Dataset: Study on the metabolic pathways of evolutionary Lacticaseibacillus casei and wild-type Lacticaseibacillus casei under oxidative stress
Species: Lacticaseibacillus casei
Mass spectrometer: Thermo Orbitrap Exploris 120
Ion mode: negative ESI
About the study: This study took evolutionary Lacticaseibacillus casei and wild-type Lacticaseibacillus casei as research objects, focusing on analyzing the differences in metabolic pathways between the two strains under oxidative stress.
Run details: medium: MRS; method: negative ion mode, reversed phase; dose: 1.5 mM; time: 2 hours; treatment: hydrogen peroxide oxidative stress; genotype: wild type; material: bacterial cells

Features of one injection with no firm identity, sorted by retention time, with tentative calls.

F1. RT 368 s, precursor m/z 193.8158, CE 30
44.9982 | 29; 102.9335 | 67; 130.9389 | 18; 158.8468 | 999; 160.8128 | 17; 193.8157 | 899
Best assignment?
Likely inorganic or metal-containing ion. (p = 0.80)

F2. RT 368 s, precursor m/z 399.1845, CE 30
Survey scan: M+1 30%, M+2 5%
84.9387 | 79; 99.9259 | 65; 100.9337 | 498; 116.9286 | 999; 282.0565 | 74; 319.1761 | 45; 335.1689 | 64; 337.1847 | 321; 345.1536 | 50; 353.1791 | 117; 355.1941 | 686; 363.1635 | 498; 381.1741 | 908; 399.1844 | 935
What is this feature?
Neutral losses: H2O to 381.1741, 2 H2O to 363.1635, CO2 to 355.1941, CH2O2 to 353.1791. Formula: undetermined. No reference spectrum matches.

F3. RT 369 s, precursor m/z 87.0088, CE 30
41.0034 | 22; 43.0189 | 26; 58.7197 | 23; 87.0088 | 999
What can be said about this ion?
Ion formula C3H3O3-; adduct and structure open. (p = 1.00).
Peak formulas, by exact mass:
- 87.0088 = C3H3O3- (precursor)
- 43.0189 = C2H3O-
- 41.0034 = C2HO-

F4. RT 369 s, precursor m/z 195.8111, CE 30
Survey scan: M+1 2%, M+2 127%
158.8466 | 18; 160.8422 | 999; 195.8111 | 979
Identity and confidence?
Likely inorganic or metal-containing ion. (p = 0.80)

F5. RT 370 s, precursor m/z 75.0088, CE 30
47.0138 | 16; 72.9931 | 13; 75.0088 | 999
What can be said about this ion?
Ion C2H3O3-, likely [M-H]- of C2H4O3; structure open. A better scan would help confirm this. (p = 0.83).
Structure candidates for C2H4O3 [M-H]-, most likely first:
- Glycolic acid, O=C(O)CO, p=0.44
- Peracetic acid, CC(=O)OO, p=0.09
- 2,2-dihydroxyacetaldehyde, O=CC(O)O, p=0.05
- not listed, p=0.42
Peak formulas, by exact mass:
- 75.0088 = C2H3O3- (precursor)
- 47.0138 = CH3O2-

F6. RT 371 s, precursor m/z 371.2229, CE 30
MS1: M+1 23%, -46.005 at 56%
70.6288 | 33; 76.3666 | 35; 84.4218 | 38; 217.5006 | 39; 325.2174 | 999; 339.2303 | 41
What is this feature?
Ion formula C23H31O4-; adduct and structure open. (p = 1.00).
Peak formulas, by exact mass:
- 325.2174 = C22H29O2-

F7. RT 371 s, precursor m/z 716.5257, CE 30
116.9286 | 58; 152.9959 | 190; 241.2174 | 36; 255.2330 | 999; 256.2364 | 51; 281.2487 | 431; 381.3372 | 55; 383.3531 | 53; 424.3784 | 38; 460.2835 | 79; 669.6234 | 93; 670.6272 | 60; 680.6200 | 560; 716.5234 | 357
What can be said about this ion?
Ion C39H75NO8P-, likely [M-H]- of C39H76NO8P; structure open. Likely class: Glycerophospholipids. (p = 0.97) The spectrum may be mixed.
Structure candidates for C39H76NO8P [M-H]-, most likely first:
- LNAPE 16:0/N-18:1, CCCCCCCCC=CCCCCCCCC(=O)NCCOP(=O)(O)OCC(O)COC(=O)CCCCCCCCCCCCCCC, p=0.24
- CCCCCCC=CCCCCCCCCCC(=O)OCC(O)COP(=O)(O)OCCNC(=O)CCCCCCCCCCCCCCC, p=0.03
- not listed, p=0.73
Peak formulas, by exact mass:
- 716.5234 = C39H75NO8P- (precursor)
- 460.2835 = C23H43NO6P-
- 383.3531 = C24H47O3-
- 381.3372 = C24H45O3-
- 281.2487 = C18H33O2-
- 255.2330 = C16H31O2-
- 152.9959 = C3H6O5P-

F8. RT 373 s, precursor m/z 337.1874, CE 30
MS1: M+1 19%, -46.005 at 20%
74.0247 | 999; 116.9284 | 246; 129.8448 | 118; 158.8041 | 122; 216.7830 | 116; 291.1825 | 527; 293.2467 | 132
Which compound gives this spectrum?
Neutral losses: CH2O2 to 291.1825. Low-mass fragments fit 74.0247 C2H4NO2-. Possible markers: 74.0247 (glycinate). Candidate ion formulas, none certain: C16H25N4O4-, score 0.13. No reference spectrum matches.
